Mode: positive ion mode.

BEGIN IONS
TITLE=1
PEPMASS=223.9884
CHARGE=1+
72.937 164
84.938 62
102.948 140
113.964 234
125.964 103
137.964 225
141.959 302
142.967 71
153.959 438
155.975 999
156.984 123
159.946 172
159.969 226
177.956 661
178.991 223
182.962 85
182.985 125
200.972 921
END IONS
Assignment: Likely inorganic or metal-containing ion. Observed at 8.8 min.

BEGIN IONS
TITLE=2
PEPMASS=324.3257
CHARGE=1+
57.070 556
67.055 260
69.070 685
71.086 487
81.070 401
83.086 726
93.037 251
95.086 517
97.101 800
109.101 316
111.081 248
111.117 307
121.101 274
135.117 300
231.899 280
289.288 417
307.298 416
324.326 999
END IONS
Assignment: Probably FA 21:1 amide, C21H41NO, as [M+H]+. Observed at 8.8 min.
Peak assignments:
- 57.070 C4H9+
- 67.055 C5H7+
- 69.070 C5H9+
- 71.086 C5H11+
- 81.070 C6H9+
- 83.086 C6H11+
- 95.086 C7H11+
- 97.101 C7H13+
- 109.101 C8H13+
- 111.081 C7H11O+
- 111.117 C8H15+
- 121.101 C9H13+
- 135.117 C10H15+
- 289.288 C21H37+ (H2O + NH3 lost)
- 324.326 precursor

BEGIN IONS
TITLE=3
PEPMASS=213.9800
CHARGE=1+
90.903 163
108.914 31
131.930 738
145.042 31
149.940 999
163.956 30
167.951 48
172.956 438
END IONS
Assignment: Likely inorganic or metal-containing ion. Observed at 8.8 min.

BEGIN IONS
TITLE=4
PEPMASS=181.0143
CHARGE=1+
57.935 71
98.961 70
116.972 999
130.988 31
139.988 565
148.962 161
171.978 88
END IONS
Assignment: Likely inorganic or metal-containing ion. Observed at 8.8 min.

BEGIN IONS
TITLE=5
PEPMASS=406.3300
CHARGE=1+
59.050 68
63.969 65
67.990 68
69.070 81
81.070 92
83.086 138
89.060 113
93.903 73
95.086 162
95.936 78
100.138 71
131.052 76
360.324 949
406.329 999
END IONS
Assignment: Losses from the precursor: CH2O2 to 360.324. Small ions: 95.086 C7H11+, 89.060 C4H9O2+, 83.086 C6H11+, 81.070 C6H9+, 69.070 C5H9+, 59.050 C3H7O+. Observed at 8.8 min.

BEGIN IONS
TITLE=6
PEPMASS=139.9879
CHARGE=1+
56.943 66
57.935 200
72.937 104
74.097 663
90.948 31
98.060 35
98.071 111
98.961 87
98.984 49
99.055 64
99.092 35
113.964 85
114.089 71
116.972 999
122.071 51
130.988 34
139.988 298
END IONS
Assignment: Likely inorganic or metal-containing ion. This scan alone may not settle the call. Observed at 8.9 min.

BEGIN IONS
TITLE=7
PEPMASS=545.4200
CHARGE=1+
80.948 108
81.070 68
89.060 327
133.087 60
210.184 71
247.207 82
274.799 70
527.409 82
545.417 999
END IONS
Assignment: Best ion formula, uncertain: C34H57O5+. Observed at 8.9 min.
Peak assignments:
- 81.070 C6H9+
- 527.409 C34H55O4+ (H2O lost)
- 545.417 precursor
Possible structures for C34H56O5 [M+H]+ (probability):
- CC(C)C(C)C1OC(C)(C)OC1C(C)C1CCC2C3CC(=O)C4CC5OC(C)(C)OC5CC4(C)C3CCC12C: 0.09
- CCCCCCCCCCCCCCCCCCCCCCCc1cc(=O)c2c(O)c(CO)c(O)c(C)c2o1 (in silico): 0.03
- not listed: 0.88

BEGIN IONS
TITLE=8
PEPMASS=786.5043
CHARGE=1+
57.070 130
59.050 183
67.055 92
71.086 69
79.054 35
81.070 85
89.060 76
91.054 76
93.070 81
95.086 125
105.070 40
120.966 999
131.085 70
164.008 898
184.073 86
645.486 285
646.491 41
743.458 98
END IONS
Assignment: Best ion formula, uncertain: C43H74NNaO8P+. Observed at 8.9 min.
Peak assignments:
- 57.070 C4H9+
- 59.050 C3H7O+
- 67.055 C5H7+
- 71.086 C5H11+
- 81.070 C6H9+
- 91.054 C7H7+
- 93.070 C7H9+
- 95.086 C7H11+
- 131.085 C10H11+
- 164.008 C2H8NNaO4P+
- 645.486 C41H66NaO4+

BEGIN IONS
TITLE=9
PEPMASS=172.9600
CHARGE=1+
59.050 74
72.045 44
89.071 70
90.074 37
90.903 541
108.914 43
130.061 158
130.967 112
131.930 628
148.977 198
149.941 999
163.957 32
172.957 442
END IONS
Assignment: Likely inorganic or metal-containing ion. Observed at 8.9 min.

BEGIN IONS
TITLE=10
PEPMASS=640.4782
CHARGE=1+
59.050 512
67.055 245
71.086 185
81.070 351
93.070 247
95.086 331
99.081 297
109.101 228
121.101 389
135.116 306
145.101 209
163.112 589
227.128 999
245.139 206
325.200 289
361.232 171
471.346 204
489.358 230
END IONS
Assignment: Best ion formula, uncertain: C36H66NO8+. Observed at 8.9 min.
Peak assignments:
- 59.050 C3H7O+
- 67.055 C5H7+
- 71.086 C5H11+
- 81.070 C6H9+
- 93.070 C7H9+
- 95.086 C7H11+
- 99.081 C6H11O+
- 109.101 C8H13+
- 121.101 C9H13+
- 135.116 C10H15+
- 145.101 C11H13+
- 163.112 C11H15O+
- 227.128 C12H19O4+
- 245.139 C12H21O5+
- 325.200 C18H29O5+

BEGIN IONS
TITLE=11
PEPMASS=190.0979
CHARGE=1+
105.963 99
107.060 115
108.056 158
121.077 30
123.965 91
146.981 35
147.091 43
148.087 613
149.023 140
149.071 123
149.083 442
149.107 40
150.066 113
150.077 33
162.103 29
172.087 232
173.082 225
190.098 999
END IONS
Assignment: C10H12N3O+; most likely C10H11N3O as [M+H]+. No structure assigned. Observed at 9.0 min.
Peak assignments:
- 107.060 C6H7N2+ (C4H5NO lost)
- 108.056 C5H6N3+ (C5H6O lost)
- 121.077 C7H9N2+ (C3H3NO lost)
- 147.091 C9H11N2+ (HNCO lost)
- 148.087 C8H10N3+ (C2H2O lost)
- 149.071 C8H9N2O+ (C2H3N lost)
- 149.083 C9H11NO+•
- 150.066 C7H8N3O+ (C3H4 lost)
- 162.103 C9H12N3+ (CO lost)
- 172.087 C10H10N3+ (H2O lost)
- 190.098 precursor
Possible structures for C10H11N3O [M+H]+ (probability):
- Cc1cc(C)n2c(=O)cc(C)nc2n1 (in silico): 0.10
- not listed: 0.90

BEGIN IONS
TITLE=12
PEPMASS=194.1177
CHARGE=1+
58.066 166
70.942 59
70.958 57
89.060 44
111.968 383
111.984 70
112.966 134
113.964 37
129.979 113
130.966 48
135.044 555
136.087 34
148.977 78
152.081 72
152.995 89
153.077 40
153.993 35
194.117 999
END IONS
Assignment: C11H16NO2+; most likely C11H16NO2 as [M]+. No structure assigned. Observed at 9.0 min.

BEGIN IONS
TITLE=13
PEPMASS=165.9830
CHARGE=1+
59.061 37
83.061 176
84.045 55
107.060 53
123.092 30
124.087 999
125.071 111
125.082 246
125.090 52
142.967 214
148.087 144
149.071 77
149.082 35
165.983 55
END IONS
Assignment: Unassigned. Observed at 9.0 min.

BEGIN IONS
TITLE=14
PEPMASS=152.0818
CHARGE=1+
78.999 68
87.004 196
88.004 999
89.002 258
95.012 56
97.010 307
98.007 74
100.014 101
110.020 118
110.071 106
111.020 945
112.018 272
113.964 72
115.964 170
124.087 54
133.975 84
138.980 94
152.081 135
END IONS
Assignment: Best ion formula, uncertain: C7H10N3O+. The call may need more than this one scan. Some main peaks are unassigned, so the spectrum may be mixed. Observed at 9.0 min.

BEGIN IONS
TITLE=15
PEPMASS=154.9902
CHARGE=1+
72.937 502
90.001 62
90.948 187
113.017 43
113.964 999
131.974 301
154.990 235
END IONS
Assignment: Likely inorganic or metal-containing ion. Observed at 9.0 min.

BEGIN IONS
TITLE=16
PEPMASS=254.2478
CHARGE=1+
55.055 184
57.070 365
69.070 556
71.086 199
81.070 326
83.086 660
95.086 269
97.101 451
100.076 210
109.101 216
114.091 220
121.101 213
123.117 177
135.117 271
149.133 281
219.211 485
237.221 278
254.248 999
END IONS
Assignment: C16H32NO+; most likely C16H31NO as [M+H]+. No structure assigned. Likely class: Fatty Acyls. Observed at 9.1 min.
Peak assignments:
- 55.055 C4H7+
- 57.070 C4H9+
- 69.070 C5H9+
- 71.086 C5H11+
- 81.070 C6H9+
- 83.086 C6H11+
- 95.086 C7H11+
- 97.101 C7H13+
- 100.076 C5H10NO+
- 109.101 C8H13+
- 114.091 C6H12NO+
- 121.101 C9H13+
- 123.117 C9H15+
- 135.117 C10H15+
- 219.211 C16H27+ (H2O + NH3 lost)
- 237.221 C16H29O+ (NH3 lost)
- 254.248 precursor

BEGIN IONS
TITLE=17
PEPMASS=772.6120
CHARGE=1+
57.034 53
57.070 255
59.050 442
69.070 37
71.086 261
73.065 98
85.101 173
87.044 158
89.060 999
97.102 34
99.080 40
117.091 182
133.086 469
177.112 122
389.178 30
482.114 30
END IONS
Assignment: [M+NH4]+ of C40H82O12; a weak lead is CCCCCCCCCCCCCCCCCCOCCOCCOCCOCCOCCOCCOCCOCCOCCOCCOCCO or something close to it. Likely class: Organooxygen compounds. Observed at 9.1 min.
Peak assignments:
- 57.034 C3H5O+
- 57.070 C4H9+
- 59.050 C3H7O+
- 71.086 C5H11+
- 73.065 C4H9O+
- 85.101 C6H13+
- 87.044 C4H7O2+
- 89.060 C4H9O2+
- 117.091 C6H13O2+
- 133.086 C6H13O3+
- 177.112 C8H17O4+
Possible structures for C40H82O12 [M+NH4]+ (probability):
- CCCCCCCCCCCCCCCCCCOCCOCCOCCOCCOCCOCCOCCOCCOCCOCCOCCO: 0.57
- not listed: 0.43

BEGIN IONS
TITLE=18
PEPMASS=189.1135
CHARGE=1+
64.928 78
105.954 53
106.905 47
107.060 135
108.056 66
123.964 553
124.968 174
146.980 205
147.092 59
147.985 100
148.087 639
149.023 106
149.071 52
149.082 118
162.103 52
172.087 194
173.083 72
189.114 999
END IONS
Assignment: Ion formula C10H13N4+; adduct and structure open. This scan alone may not settle the call. Observed at 9.1 min.
Peak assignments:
- 107.060 C6H7N2+ (C4H6N2 lost)
- 108.056 C5H6N3+ (C5H7N lost)
- 147.092 C9H11N2+ (CH2N2 lost)
- 148.087 C8H10N3+ (C2H3N lost)
- 149.082 C7H9N4+ (C3H4 lost)
- 162.103 C9H12N3+ (HCN lost)
- 172.087 C10H10N3+ (NH3 lost)
- 173.083 C9H9N4+ (CH4 lost)
- 189.114 precursor

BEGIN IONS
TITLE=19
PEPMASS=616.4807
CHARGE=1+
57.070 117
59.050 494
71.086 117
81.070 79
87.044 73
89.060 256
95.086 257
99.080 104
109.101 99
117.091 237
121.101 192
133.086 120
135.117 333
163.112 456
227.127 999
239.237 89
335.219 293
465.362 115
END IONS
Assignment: Best ion formula, uncertain: C34H66NO8+. Observed at 9.2 min.
Peak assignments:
- 57.070 C4H9+
- 59.050 C3H7O+
- 71.086 C5H11+
- 81.070 C6H9+
- 87.044 C4H7O2+
- 95.086 C7H11+
- 99.080 C6H11O+
- 109.101 C8H13+
- 117.091 C6H13O2+
- 121.101 C9H13+
- 135.117 C10H15+
- 163.112 C11H15O+
- 227.127 C12H19O4+
- 239.237 C16H31O+

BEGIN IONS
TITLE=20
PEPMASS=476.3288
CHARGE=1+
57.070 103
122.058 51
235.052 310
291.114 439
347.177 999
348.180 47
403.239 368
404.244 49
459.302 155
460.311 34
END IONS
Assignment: Tentatively bis(2,4-ditert-butylphenyl) hydrogen phosphite, CC(C)(C)c1ccc(OP(O)Oc2ccc(C(C)(C)C)cc2C(C)(C)C)c(C(C)(C)C)c1 (C28H43O3P, [M+NH4]+). Likely class: Benzene and substituted derivatives. Observed at 9.2 min.
Peak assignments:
- 57.070 C4H9+
- 235.052 C12H12O3P+
- 291.114 C16H20O3P+
- 347.177 C20H28O3P+
- 403.239 C24H36O3P+ (C4H11N lost)
- 459.302 C28H44O3P+ (NH3 lost)
Possible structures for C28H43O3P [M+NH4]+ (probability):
- bis(2,4-ditert-butylphenyl) hydrogen phosphite, CC(C)(C)c1ccc(OP(O)Oc2ccc(C(C)(C)C)cc2C(C)(C)C)c(C(C)(C)C)c1: 0.58
- not listed: 0.42

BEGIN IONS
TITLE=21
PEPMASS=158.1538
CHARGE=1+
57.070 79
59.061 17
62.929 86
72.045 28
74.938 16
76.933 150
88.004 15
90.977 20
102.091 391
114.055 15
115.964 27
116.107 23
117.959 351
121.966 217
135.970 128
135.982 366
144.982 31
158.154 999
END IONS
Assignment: C9H20NO+; most likely C9H19NO as [M+H]+. No structure assigned. Observed at 9.2 min.

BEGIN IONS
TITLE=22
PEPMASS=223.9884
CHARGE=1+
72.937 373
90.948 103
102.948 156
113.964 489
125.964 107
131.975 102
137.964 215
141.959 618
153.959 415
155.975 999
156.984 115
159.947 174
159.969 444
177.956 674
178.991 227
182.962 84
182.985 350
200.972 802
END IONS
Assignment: Likely inorganic or metal-containing ion. Observed at 9.3 min.

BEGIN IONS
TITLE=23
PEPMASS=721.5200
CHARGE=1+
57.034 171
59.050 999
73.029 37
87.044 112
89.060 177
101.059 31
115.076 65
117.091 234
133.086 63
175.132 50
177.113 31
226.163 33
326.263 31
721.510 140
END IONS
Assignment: Tentative formulas, best first: C37H73N2O11+ (score 0.40, explains 81%); C49H69O4+ (score 0.35, explains 81%). Small ions: 133.086 C6H13O3+, 117.091 C6H13O2+, 115.076 C6H11O2+, 89.060 C4H9O2+, 87.044 C4H7O2+, 59.050 C3H7O+, 57.034 C3H5O+. Often a marker: 89.060 (polyethylene glycol unit); isomers are possible. Observed at 9.3 min.

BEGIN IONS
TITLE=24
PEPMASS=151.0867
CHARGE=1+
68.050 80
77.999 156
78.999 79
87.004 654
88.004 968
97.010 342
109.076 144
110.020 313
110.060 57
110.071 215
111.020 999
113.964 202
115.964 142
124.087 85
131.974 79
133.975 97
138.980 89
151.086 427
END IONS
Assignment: Best ion formula, uncertain: C8H11N2O+. Some main peaks are unassigned, so the spectrum may be mixed. Observed at 9.3 min.

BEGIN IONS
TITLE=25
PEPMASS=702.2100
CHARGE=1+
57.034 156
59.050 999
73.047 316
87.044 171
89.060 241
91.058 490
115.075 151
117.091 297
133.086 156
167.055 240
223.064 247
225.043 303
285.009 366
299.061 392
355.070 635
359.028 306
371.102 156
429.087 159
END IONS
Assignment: Likely siloxane background ion. Observed at 9.3 min.

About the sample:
Sample origin: Mus musculus
Mass spectrometer: Q Exactive
Study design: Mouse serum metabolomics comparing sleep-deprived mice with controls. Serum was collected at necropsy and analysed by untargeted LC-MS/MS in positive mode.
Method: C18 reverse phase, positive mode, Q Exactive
Material: serum
Treatment: control (no sleep deprivation)
Extract: methanol-water (4:1)
Strain: C57BL/6N
Health: healthy
Project: ONR Primary - plasma
Tags: sleep, GNPS, plasma, metabolomics
Repository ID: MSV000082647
